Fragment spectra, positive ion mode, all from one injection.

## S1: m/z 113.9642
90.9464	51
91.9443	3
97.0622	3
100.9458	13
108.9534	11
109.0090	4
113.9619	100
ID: Reads as iron adduct ion (FeC2H4NO+). Eluted at 731 s.

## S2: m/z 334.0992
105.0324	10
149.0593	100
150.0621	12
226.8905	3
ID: Unknown. Eluted at 772 s.

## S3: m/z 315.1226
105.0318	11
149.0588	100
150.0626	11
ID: Likely Diethylene glycol dibenzoate, O=C(OCCOCCOC(=O)c1ccccc1)c1ccccc1 or a close isomer (C18H18O5, [M+H]+). Eluted at 718 s.
Assigned peaks: 149.0588 C9H9O2+
Ranked candidates for C18H18O5 [M+H]+: 0.42 Diethylene glycol dibenzoate, O=C(OCCOCCOC(=O)c1ccccc1)c1ccccc1; 0.58 something else

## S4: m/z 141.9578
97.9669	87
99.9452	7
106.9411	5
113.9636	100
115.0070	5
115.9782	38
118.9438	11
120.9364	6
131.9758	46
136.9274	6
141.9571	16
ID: Likely inorganic or metal-containing ion. Eluted at 722 s.

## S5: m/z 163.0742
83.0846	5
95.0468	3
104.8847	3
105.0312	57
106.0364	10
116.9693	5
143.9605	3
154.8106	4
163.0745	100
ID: The ion is C10H11O2+. This scan alone may not settle the call. Eluted at 774 s.

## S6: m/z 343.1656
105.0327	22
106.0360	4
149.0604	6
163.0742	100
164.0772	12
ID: C19H23N2O4+; most likely C19H22N2O4 as [M+H]+. No structure assigned. This scan alone may not settle the call. Eluted at 763 s.
Assigned peaks: 105.0327 C7H5O+; 149.0604 C9H9O2+; 163.0742 C10H11O2+

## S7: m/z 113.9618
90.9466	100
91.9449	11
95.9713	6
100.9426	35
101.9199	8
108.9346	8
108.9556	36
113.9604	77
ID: Likely inorganic or metal-containing ion. This scan alone may not settle the call. Eluted at 749 s.

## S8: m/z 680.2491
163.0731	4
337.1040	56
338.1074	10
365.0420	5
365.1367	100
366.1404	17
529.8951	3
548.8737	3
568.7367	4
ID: Ion formula probably C35H35N8O5S+. What was isolated is the M+1 isotope of that ion. Eluted at 772 s.

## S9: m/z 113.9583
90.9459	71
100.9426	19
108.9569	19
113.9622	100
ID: Likely inorganic or metal-containing ion. This scan alone may not settle the call. Eluted at 730 s.

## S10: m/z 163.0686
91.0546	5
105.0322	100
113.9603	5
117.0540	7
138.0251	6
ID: Unassigned. Eluted at 752 s.

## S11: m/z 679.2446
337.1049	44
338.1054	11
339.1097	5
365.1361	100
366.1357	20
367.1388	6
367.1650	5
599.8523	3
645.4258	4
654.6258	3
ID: Ion formula probably C35H35N8O5S+. This scan alone may not settle the call. Eluted at 733 s.
Ranked candidates for C35H34N8O5S [M+H]+: 0.19 [C-]#[N+]C(=Cc1cc2c(s1)-c1ccc(N(C)CCOC(=O)NCc3ccc(COc4nc(N)nc5nc[nH]c45)cc3)cc1C2(C)C)C(=O)OC; 0.08 COC(=O)C(C#N)=Cc1cc2c(s1)-c1ccc(N(C)CCOC(=O)NCc3ccc(COc4nc(N)nc5nc[nH]c45)cc3)cc1C2(C)C; 0.73 something else

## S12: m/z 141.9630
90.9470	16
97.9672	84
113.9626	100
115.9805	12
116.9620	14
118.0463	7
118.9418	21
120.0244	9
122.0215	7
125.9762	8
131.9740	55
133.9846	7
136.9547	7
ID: Likely inorganic or metal-containing ion. Eluted at 740 s.

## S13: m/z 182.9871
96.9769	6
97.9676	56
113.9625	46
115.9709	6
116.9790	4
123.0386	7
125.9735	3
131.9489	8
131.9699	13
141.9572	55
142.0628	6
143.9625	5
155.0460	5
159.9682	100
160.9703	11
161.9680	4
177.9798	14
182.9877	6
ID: Likely inorganic or metal-containing ion. Eluted at 768 s.

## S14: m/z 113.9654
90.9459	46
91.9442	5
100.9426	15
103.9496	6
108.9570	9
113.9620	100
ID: Likely inorganic or metal-containing ion. This scan alone may not settle the call. Eluted at 733 s.

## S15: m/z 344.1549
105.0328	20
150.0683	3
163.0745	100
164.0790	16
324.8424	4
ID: Ion formula probably C20H23O5+. What was isolated is the M+1 isotope of that ion. Eluted at 777 s.

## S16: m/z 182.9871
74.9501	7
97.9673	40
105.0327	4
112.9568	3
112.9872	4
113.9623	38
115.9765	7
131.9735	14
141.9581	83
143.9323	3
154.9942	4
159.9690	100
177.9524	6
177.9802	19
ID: Likely inorganic or metal-containing ion. Eluted at 727 s.

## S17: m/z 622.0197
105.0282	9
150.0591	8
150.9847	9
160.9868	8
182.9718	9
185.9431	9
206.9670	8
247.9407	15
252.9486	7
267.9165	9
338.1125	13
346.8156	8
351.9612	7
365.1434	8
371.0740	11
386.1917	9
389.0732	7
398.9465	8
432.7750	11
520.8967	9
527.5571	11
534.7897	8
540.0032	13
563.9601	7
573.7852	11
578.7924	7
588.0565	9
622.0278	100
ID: Likely inorganic or metal-containing ion. Eluted at 781 s.

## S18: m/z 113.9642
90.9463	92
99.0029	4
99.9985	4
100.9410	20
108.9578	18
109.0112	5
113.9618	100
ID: Reads as iron adduct ion (FeC2H4NO+). Eluted at 774 s.

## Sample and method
Sample origin: Homo sapiens
Mass spectrometer: maXis
Study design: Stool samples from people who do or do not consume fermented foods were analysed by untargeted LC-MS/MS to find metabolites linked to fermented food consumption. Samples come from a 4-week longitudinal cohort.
Material: feces
Dataset: Danone fermentation study
